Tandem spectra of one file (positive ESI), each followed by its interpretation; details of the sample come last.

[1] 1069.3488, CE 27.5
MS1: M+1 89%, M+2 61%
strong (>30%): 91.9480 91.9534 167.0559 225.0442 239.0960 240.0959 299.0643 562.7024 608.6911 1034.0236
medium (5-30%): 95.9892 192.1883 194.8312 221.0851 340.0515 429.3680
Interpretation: Reads as siloxane background ion. This scan alone may not settle the call. RT = 18.3 min

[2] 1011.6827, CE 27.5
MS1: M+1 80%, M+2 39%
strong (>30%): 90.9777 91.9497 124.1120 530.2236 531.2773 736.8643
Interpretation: Best ion formula, uncertain: C65H96KO6+. Another ion of the same compound would help confirm this. Some main peaks are unassigned, so the spectrum may be mixed. RT = 18.3 min

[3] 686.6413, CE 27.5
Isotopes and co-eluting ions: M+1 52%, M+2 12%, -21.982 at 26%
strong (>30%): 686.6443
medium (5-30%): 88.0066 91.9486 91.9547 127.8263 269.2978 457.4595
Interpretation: Best ion formula, uncertain: C43H85NNaO3+. Another ion of the same compound would help confirm this. RT = 18.3 min

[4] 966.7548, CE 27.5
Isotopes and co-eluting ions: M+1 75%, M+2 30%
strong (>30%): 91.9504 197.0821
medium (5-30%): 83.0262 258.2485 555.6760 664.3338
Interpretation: Best ion formula, uncertain: C63H100NO6+. This scan alone may not settle the call. Some main peaks are unassigned, so the spectrum may be mixed. RT = 18.3 min

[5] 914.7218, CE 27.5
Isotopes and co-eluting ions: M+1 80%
strong (>30%): 67.0546 [C5H7+] 81.0701 [C6H9+] 91.0546 [C7H7+] 91.9505 93.0705 [C7H9+] 95.0857 [C7H11+] 121.1017 [C9H13+] 131.0860 [C10H11+] 601.5222 [C39H69O4+]
medium (5-30%): 69.0700 [C5H9+] 72.8880 105.0695 [C8H9+] 119.0857 [C9H11+] 141.8350 260.9501 618.0603
Interpretation: Best ion formula, uncertain: C59H96NO6+. RT = 18.4 min

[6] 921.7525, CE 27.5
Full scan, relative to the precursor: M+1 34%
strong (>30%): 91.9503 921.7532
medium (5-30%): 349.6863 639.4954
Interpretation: Best ion formula, uncertain: C57H102NaO7+. This scan alone may not settle the call. RT = 18.4 min

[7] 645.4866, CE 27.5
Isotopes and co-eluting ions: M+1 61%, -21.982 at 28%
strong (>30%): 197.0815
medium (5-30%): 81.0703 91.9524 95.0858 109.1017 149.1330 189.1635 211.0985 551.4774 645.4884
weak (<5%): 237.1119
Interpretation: Fragments with one fitting formula: 149.1330 C11H17+, 109.1017 C8H13+, 95.0858 C7H11+, 81.0703 C6H9+. Ranked ion formulas (unconfirmed): C43H65O4+, score 0.42; C38H65N2O6+, score 0.09. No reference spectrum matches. RT = 18.4 min

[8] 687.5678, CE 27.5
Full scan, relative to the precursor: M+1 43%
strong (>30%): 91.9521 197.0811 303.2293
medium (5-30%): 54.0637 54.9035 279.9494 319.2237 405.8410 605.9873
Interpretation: Best ion formula, uncertain: C45H76NaO3+. This scan alone may not settle the call. Some main peaks are unassigned, so the spectrum may be mixed. RT = 18.4 min

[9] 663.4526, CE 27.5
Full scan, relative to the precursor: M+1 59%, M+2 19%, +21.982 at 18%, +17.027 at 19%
strong (>30%): 91.9519 439.2065 [C26H32O4P+] 495.2670 [C30H40O4P+] 551.3306 [C34H48O4P+]
medium (5-30%): 52.0347 68.9506 71.8966 133.0329 380.1633 440.4532 544.7834 588.8793
Interpretation: [M+H]+ of C42H63O4P; best candidate, uncertain: Tris(2,4-di-tert-butylphenyl)phosphate, CC(C)(C)c1ccc(OP(=O)(Oc2ccc(C(C)(C)C)cc2C(C)(C)C)Oc2ccc(C(C)(C)C)cc2C(C)(C)C)c(C(C)(C)C)c1. This scan alone may not settle the call. RT = 18.4 min.
Chance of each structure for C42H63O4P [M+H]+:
- Tris(2,4-di-tert-butylphenyl)phosphate, CC(C)(C)c1ccc(OP(=O)(Oc2ccc(C(C)(C)C)cc2C(C)(C)C)Oc2ccc(C(C)(C)C)cc2C(C)(C)C)c(C(C)(C)C)c1 (0.64)
- tris(3,5-ditert-butylphenyl) phosphate, CC(C)(C)c1cc(OP(=O)(Oc2cc(C(C)(C)C)cc(C(C)(C)C)c2)Oc2cc(C(C)(C)C)cc(C(C)(C)C)c2)cc(C(C)(C)C)c1 (0.06)
- other (0.30)

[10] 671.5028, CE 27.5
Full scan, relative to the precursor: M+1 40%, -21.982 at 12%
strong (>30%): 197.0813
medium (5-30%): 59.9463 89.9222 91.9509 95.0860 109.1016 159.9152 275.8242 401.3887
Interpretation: Fragments with one fitting formula: 109.1016 C8H13+, 95.0860 C7H11+. No formula scored well. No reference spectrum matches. RT = 18.4 min

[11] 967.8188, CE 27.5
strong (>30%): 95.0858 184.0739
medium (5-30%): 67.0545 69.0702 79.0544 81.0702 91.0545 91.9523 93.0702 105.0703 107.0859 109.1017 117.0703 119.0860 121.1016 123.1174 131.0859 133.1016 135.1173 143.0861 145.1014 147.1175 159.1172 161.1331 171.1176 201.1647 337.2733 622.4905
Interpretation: Fragments with one fitting formula: 171.1176 C13H15+, 161.1331 C12H17+, 159.1172 C12H15+, 147.1175 C11H15+, 145.1014 C11H13+, 143.0861 C11H11+, 135.1173 C10H15+, 133.1016 C10H13+, 131.0859 C10H11+, 123.1174 C9H15+, 121.1016 C9H13+, 119.0860 C9H11+, 117.0703 C9H9+, 109.1017 C8H13+, 107.0859 C8H11+, 105.0703 C8H9+, 95.0858 C7H11+, 93.0702 C7H9+, 91.0545 C7H7+, 81.0702 C6H9+, 79.0544 C6H7+, 69.0702 C5H9+, 67.0545 C5H7+. Commonly read as 91.0545 (benzyl or tropylium), though other structures fit. No formula scored well. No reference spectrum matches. The spectrum may be mixed. RT = 18.5 min

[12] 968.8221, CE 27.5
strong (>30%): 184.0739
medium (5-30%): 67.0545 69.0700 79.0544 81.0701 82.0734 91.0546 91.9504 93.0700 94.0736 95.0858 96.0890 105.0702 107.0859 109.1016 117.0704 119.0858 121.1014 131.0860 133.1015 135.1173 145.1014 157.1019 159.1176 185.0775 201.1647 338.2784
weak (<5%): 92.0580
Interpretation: Fragments with one fitting formula: 159.1176 C12H15+, 157.1019 C12H13+, 145.1014 C11H13+, 135.1173 C10H15+, 133.1015 C10H13+, 131.0860 C10H11+, 121.1014 C9H13+, 119.0858 C9H11+, 117.0704 C9H9+, 109.1016 C8H13+, 107.0859 C8H11+, 105.0702 C8H9+, 95.0858 C7H11+, 93.0700 C7H9+, 91.0546 C7H7+, 81.0701 C6H9+, 79.0544 C6H7+, 69.0700 C5H9+, 67.0545 C5H7+. Commonly read as 91.0546 (benzyl or tropylium), though other structures fit. No formula scored well. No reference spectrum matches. The spectrum may be mixed. RT = 18.5 min

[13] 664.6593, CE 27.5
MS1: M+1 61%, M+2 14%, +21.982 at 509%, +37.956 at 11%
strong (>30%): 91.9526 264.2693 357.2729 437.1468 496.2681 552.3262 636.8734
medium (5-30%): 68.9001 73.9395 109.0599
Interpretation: Best ion formula, uncertain: C43H86NO3+. Some main peaks are unassigned, so the spectrum may be mixed. RT = 18.5 min

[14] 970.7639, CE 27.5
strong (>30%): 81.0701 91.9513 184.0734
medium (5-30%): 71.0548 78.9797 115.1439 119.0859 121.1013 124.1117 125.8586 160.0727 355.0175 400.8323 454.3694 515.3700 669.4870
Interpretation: Fragments with one fitting formula: 121.1013 C9H13+, 119.0859 C9H11+, 81.0701 C6H9+. No formula scored well. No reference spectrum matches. RT = 18.5 min

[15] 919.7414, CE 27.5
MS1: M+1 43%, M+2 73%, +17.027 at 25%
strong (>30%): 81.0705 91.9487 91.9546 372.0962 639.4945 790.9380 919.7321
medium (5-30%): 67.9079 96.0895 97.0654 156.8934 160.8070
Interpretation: Composition C57H100NaO7+; not identified further. This scan alone may not settle the call. RT = 18.5 min

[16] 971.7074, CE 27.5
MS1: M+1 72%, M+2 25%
strong (>30%): 643.4708 971.7137 [C63H96NaO6+ precursor]
medium (5-30%): 79.0544 [C6H7+] 81.0702 [C6H9+] 91.0546 [C7H7+] 93.0700 [C7H9+] 95.0857 [C7H11+] 105.0703 [C8H9+] 107.9689 119.0863 [C9H11+] 131.0866 [C10H11+] 337.2732 351.2310 621.4929 [C41H65O4+] 647.5099 [C43H67O4+] 667.4722 669.4880 691.4713
weak (<5%): 91.9491 107.0864 [C8H11+] 109.1019 [C8H13+] 117.0706 [C9H9+] 121.1020 [C9H13+] 133.1021 [C10H13+] 135.1175 [C10H15+] 145.1018 [C11H13+] 325.2166 693.4863
Interpretation: Best ion formula, uncertain: C63H96NaO6+. RT = 18.6 min

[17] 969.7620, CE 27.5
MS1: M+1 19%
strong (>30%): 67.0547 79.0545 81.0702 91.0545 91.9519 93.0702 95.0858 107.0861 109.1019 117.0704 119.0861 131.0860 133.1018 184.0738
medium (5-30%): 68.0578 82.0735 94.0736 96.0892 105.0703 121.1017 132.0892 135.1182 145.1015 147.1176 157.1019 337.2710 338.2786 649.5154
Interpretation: Fragments with one fitting formula: 157.1019 C12H13+, 147.1176 C11H15+, 145.1015 C11H13+, 135.1182 C10H15+, 133.1018 C10H13+, 131.0860 C10H11+, 121.1017 C9H13+, 119.0861 C9H11+, 117.0704 C9H9+, 109.1019 C8H13+, 107.0861 C8H11+, 105.0703 C8H9+, 95.0858 C7H11+, 93.0702 C7H9+, 91.0545 C7H7+, 81.0702 C6H9+, 79.0545 C6H7+, 67.0547 C5H7+. Commonly read as 91.0545 (benzyl or tropylium), though other structures fit. No formula scored well. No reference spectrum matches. RT = 18.6 min

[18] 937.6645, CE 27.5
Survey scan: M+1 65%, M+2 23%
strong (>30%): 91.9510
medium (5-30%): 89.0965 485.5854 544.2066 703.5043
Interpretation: Best ion formula, uncertain: C59H94KO6+. Another ion of the same compound would help confirm this. Some main peaks are unassigned, so the spectrum may be mixed. RT = 18.6 min

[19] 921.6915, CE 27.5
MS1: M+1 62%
strong (>30%): 921.6982 [C59H94NaO6+ precursor]
medium (5-30%): 67.0547 [C5H7+] 81.0702 [C6H9+] 91.0549 [C7H7+] 91.9508 93.0705 [C7H9+] 95.0856 [C7H11+] 107.0863 [C8H11+] 121.1019 [C9H13+] 337.2760 [C21H37O3+] 597.4889 617.4559 619.4744 641.4565 643.4686 [C41H64NaO4+]
weak (<5%): 79.0546 [C6H7+] 105.0705 [C8H9+] 109.1018 [C8H13+] 119.0862 [C9H11+] 133.1018 [C10H13+] 135.1181 [C10H15+] 161.1337 [C12H17+] 325.2167 593.4597 595.4731 621.4881 645.4852 669.4874
Interpretation: Best ion formula, uncertain: C59H94NaO6+. RT = 18.6 min

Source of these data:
Source: Mus musculus
Instrument: Thermo Q Exactive Orbitrap
This injection: treatment: dimethyl fumarate; material: blood plasma; medium: control diet; diet: ctrl; sample source: Plasma; chromatography: Reversed phase; Thermo Acclaim C30 (150 x 2.1mm,3um)
Project: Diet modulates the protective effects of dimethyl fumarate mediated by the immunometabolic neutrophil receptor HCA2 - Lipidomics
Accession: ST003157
